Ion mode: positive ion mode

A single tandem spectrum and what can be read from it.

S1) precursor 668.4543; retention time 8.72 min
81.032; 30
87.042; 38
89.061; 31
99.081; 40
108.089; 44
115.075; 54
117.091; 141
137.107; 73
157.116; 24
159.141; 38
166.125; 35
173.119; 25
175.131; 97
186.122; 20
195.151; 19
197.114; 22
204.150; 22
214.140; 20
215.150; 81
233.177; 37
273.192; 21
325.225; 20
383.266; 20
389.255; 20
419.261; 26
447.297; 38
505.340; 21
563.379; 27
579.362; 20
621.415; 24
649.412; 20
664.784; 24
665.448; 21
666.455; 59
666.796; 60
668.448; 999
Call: Low-mass fragments fit 137.107 C8H13N2+, 115.075 C6H11O2+, 99.081 C6H11O+. No formula scored well. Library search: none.
